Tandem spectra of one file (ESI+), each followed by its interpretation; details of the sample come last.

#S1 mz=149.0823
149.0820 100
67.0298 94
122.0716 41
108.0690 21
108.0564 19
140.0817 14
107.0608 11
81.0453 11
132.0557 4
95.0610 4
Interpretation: Ion C7H9N4+, likely [M+H]+ of C7H8N4; structure open. (p = 0.71). tR 630 s.
Peak assignments: 149.0820: C7H9N4+ precursor; 132.0557: C7H6N3+; 122.0716: C6H8N3+; 108.0690: C6H8N2+•; 108.0564: C5H6N3+; 107.0608: C6H7N2+; 95.0610: C5H7N2+; 81.0453: C4H5N2+; 67.0298: C3H3N2+
Possible structures for C7H8N4 [M+H]+ (probability): 12% 5,7-dimethyl-[1,2,4]triazolo[1,5-a]pyrimidine, Cc1cc(C)n2ncnc2n1; 3% (2,6-dimethylpyrimidin-4-yl)cyanamide, Cc1cc(NC#N)nc(C)n1; 85% not listed

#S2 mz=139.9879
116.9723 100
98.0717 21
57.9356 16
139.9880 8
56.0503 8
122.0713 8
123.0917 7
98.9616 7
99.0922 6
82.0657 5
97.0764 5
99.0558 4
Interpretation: Probably not a sample metabolite as such: nickel adduct ion, NiC4H6N2+. (p = 0.60). tR 699 s.

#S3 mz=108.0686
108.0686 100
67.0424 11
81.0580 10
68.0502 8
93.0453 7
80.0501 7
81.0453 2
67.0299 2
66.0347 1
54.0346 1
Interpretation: Neutral losses: HCN to 81.0580. By mass alone: 93.0453 C5H5N2+, 81.0453 C4H5N2+, 80.0501 C5H6N+. tR 640 s.

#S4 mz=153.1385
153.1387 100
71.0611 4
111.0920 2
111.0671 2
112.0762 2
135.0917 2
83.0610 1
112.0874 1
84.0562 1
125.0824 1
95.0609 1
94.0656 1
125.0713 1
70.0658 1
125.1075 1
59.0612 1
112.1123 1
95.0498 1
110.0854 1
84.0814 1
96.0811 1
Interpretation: Ion formula probably C9H17N2+. (p = 0.90). tR 707 s.
Peak assignments: 153.1387: C9H17N2+ precursor; 125.1075: C7H13N2+; 112.1123: C7H14N+; 111.0920: C6H11N2+; 96.0811: C6H10N+; 95.0609: C5H7N2+; 94.0656: C6H8N+; 84.0814: C5H10N+; 83.0610: C4H7N2+; 71.0611: C3H7N2+; 70.0658: C4H8N+; 59.0612: C2H7N2+

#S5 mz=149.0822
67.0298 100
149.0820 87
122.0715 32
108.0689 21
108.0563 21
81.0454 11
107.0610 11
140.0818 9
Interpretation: Ion C7H9N4+, likely [M+H]+ of C7H8N4; structure open. (p = 0.78). tR 671 s.
Peak assignments: 149.0820: C7H9N4+ precursor; 122.0715: C6H8N3+; 108.0689: C6H8N2+•; 108.0563: C5H6N3+; 107.0610: C6H7N2+; 81.0454: C4H5N2+; 67.0298: C3H3N2+
Possible structures for C7H8N4 [M+H]+ (probability): 17% (4,6-Dimethylpyrimidin-2-yl)cyanamide, Cc1cc(C)nc(NC#N)n1; 10% (2,6-dimethylpyrimidin-4-yl)cyanamide, Cc1cc(NC#N)nc(C)n1; 6% 5,7-dimethyl-[1,2,4]triazolo[1,5-a]pyrimidine, Cc1cc(C)n2ncnc2n1; 67% not listed

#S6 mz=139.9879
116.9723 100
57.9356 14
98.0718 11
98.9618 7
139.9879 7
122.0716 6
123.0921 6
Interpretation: Probably not a sample metabolite as such: nickel adduct ion, NiC4H6N2+. (p = 0.60). tR 638 s.

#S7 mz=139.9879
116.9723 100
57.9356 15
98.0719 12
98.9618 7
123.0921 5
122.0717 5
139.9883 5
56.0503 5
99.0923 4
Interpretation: Probably not a sample metabolite as such: nickel adduct ion, NiC4H6N2+. (p = 0.60). tR 678 s.

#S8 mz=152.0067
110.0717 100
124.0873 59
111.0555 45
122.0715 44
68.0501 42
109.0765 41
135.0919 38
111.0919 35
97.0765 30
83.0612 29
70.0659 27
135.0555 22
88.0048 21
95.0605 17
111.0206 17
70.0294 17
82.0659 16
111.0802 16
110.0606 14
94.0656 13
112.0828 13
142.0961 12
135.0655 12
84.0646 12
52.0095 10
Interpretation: Ion formula probably C3H3N3NaO3+. Possibly formed in the source. tR 701 s.

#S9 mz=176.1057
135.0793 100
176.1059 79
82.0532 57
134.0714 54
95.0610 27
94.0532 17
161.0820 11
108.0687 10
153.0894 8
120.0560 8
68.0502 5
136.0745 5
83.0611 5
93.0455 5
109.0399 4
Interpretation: By mass alone: 134.0714 C7H8N3+, 120.0560 C6H6N3+. tR 689 s.

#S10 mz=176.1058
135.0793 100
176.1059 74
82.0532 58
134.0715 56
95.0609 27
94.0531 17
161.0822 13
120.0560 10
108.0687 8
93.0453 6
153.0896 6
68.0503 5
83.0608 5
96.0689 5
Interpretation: By mass alone: 161.0822 C8H9N4+, 134.0715 C7H8N3+, 120.0560 C6H6N3+. tR 657 s.

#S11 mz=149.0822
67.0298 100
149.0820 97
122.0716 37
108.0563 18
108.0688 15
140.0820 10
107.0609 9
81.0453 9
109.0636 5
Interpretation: Ion C7H9N4+, likely [M+H]+ of C7H8N4; structure open. (p = 0.70). tR 650 s.
Peak assignments: 149.0820: C7H9N4+ precursor; 122.0716: C6H8N3+; 108.0688: C6H8N2+•; 108.0563: C5H6N3+; 107.0609: C6H7N2+; 81.0453: C4H5N2+; 67.0298: C3H3N2+
Possible structures for C7H8N4 [M+H]+ (probability): 12% 5,7-dimethyl-[1,2,4]triazolo[1,5-a]pyrimidine, Cc1cc(C)n2ncnc2n1; 3% (2,6-dimethylpyrimidin-4-yl)cyanamide, Cc1cc(NC#N)nc(C)n1; 85% not listed

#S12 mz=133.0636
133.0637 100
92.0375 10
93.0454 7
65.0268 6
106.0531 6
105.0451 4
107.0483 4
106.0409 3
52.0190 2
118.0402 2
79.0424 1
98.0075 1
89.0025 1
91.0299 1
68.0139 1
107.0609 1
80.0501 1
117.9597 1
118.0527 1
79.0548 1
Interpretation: Neutral losses: HCN to 106.0531. By mass alone: 118.0402 C6H4N3+, 105.0451 C6H5N2+, 93.0454 C5H5N2+, 80.0501 C5H6N+, 79.0548 C6H7+. tR 635 s.

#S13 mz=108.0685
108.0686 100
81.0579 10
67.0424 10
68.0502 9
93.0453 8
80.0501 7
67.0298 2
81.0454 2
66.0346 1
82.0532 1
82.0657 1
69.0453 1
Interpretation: Neutral losses: HCN to 81.0579. By mass alone: 93.0453 C5H5N2+, 81.0454 C4H5N2+, 80.0501 C5H6N+, 69.0453 C3H5N2+. tR 660 s.

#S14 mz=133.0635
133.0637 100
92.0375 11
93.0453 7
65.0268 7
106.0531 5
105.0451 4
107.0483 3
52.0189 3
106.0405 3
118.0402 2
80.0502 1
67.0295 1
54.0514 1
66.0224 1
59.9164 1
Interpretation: Neutral losses: HCN to 106.0531. By mass alone: 118.0402 C6H4N3+, 106.0405 C5H4N3+, 105.0451 C6H5N2+, 93.0453 C5H5N2+, 80.0502 C5H6N+, 67.0295 C3H3N2+. tR 676 s.

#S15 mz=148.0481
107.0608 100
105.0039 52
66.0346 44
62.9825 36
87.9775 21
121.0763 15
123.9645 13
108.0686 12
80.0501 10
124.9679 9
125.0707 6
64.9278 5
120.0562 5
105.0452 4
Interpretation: By mass alone: 80.0501 C5H6N+. tR 703 s.

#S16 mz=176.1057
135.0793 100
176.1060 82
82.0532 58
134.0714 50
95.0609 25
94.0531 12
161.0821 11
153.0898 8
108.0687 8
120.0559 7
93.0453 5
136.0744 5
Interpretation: By mass alone: 134.0714 C7H8N3+, 120.0559 C6H6N3+. tR 637 s.

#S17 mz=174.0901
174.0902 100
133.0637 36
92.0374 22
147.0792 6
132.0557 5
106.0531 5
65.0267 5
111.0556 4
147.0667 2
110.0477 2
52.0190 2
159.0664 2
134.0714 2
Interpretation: Neutral losses: HCN to 147.0792. By mass alone: 147.0667 C7H7N4+, 132.0557 C7H6N3+. tR 669 s.

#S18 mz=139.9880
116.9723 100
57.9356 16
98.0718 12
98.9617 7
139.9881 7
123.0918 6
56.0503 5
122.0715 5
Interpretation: Probably not a sample metabolite as such: nickel adduct ion, NiC4H6N2+. (p = 0.60). tR 658 s.

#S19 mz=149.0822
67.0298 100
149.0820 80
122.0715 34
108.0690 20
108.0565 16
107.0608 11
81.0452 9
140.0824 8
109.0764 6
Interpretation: Ion C7H9N4+, likely [M+H]+ of C7H8N4; structure open. (p = 0.78). tR 692 s.
Peak assignments: 149.0820: C7H9N4+ precursor; 122.0715: C6H8N3+; 109.0764: C6H9N2+; 108.0690: C6H8N2+•; 108.0565: C5H6N3+; 107.0608: C6H7N2+; 81.0452: C4H5N2+; 67.0298: C3H3N2+
Possible structures for C7H8N4 [M+H]+ (probability): 17% (4,6-Dimethylpyrimidin-2-yl)cyanamide, Cc1cc(C)nc(NC#N)n1; 10% (2,6-dimethylpyrimidin-4-yl)cyanamide, Cc1cc(NC#N)nc(C)n1; 6% 5,7-dimethyl-[1,2,4]triazolo[1,5-a]pyrimidine, Cc1cc(C)n2ncnc2n1; 67% not listed

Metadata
Species: Mus musculus
Acquired on: Q Exactive
Study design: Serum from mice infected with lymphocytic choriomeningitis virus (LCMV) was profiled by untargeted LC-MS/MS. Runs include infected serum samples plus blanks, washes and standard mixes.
Treatment: LCMV infection (lymphocytic choriomeningitis virus)
Material: blood serum
Method: C18 RP UHPLC, Q Exactive, positive mode
Extract: 80% methanol
Title: Lab Serum Samples 11122019
Keywords: Mouse, serum
